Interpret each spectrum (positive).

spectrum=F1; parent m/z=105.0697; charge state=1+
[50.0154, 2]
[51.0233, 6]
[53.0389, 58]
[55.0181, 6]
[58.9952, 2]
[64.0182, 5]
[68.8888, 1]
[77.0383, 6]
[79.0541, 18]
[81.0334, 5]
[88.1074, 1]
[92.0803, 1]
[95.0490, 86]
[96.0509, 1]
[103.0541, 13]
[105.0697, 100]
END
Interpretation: Assigned ions: 79.0541 C6H7+, 53.0389 C4H5+. Composition C8H9+; not identified further. Retention time: 723 s.

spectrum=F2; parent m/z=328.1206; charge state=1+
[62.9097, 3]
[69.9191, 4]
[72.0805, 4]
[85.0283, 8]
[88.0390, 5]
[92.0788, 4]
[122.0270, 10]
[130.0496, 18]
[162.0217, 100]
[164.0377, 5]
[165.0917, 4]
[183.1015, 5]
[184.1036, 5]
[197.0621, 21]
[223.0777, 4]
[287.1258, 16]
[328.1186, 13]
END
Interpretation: Peaks explained: 197.0621 C10H13O2S+, 164.0377 C5H10NO3S+, 162.0217 C5H8NO3S+, 130.0496 C5H8NO3+, 122.0270 C3H8NO2S+, 85.0283 C4H5O2+. Likely formula C15H21NO5S ([M+H]+, ion C15H22NO5S+). Class: Carboxylic acids and derivatives. Retention time: 723 s.

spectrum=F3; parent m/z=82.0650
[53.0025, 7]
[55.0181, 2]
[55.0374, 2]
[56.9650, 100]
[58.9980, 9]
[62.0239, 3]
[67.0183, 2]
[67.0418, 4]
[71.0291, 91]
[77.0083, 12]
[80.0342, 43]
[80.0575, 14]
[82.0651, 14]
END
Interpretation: Composition C5H8N+; not identified further. Another ion of the same compound would help confirm this. Much of the strong signal is not assigned to this ion. Retention time: 725 s.

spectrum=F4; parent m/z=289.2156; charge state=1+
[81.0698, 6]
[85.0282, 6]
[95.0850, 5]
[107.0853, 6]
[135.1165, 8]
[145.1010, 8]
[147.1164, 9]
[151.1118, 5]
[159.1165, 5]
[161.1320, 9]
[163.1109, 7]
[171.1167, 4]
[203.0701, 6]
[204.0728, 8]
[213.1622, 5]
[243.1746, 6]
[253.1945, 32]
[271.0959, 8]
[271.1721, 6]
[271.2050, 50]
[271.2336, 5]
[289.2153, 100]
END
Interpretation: Mass differences fit H2O to 271.2050, 2 H2O to 253.1945, C2H6O to 243.1746. Assigned ions: 271.2050 C19H27O+, 253.1945 C19H25+, 161.1320 C12H17+. [M+H]+ of C19H28O2; best candidate, uncertain: Dehydroepiandrosterone, CC12CCC3C(CC=C4CC(O)CCC43C)C1CCC2=O. Retention time: 723 s.
Candidates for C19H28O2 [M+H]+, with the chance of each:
  Dehydroepiandrosterone, CC12CCC3C(CC=C4CC(O)CCC43C)C1CCC2=O (54%)
  CC12CC3CCC4CC(=O)CCC4(C)C3CC1CCC2=O (6%)
  CC12CCC(O)CC1=CCC1C2CCC2(C)C1CC1OC12 (4%)
  CC12CCC(=O)C1C1CCC3CCCCC3(C)C1CC2=O (3%)
  something else (33%)

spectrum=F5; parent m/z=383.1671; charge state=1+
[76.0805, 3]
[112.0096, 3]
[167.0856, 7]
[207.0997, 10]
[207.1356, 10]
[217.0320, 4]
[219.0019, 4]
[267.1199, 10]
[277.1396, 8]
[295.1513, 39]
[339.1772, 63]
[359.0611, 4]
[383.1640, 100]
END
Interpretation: Mass differences fit CO2 to 339.1772, C6H8O6 to 207.1356. Tentative formulas, best first: C17H28NaO8+, score 0.57. Top candidate: [M+Na]+ of C17H28O8. Under C17H28NaO8+: fragments: 339.1772 C16H28NaO6+, 295.1513 C14H24NaO5+, 277.1396 C14H22NaO4+, 267.1199 C12H20NaO5+, 207.1356 C11H20NaO2+, 207.0997 C10H16NaO3+. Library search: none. Retention time: 722 s.

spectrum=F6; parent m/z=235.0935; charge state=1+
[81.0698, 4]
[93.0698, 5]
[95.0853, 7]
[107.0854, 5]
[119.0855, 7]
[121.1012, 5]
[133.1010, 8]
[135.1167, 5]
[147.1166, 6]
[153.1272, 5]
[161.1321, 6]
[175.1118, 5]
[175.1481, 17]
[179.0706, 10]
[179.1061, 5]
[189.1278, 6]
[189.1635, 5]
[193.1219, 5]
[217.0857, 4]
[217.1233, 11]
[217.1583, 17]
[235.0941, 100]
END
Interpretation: Composition C11H16NaO4+; not identified further. Another ion of the same compound would help confirm this. Retention time: 723 s.

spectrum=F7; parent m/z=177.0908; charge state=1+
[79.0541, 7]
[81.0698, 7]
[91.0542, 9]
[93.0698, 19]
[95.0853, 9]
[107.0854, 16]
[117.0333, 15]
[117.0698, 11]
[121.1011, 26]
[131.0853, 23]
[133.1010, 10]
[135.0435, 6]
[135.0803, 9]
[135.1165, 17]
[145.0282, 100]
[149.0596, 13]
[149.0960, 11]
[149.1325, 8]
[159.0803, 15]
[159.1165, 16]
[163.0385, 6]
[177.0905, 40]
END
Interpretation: Mass differences fit H2O to 159.0803, C2H4 to 149.0596, CH2O2 to 131.0853, C2H4O2 to 117.0698. Fragments: 159.0803 C11H11O+, 131.0853 C10H11+, 121.1011 C9H13+, 117.0333 C8H5O+, 107.0854 C8H11+, 93.0698 C7H9+. Composition C11H13O2+; not identified further. Retention time: 726 s.

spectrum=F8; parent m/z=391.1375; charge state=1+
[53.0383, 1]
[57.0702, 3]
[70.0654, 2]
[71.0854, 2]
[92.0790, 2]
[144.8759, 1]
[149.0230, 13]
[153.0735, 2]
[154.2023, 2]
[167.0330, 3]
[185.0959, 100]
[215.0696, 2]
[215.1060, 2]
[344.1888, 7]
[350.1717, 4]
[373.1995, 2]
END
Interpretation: Best ion formula, uncertain: C20H23O8+. This spectrum alone may not be enough to confirm it. Retention time: 726 s.

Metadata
Source: Homo sapiens
Method: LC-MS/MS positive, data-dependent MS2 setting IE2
Material: urine
Treatment: smokers
Dataset: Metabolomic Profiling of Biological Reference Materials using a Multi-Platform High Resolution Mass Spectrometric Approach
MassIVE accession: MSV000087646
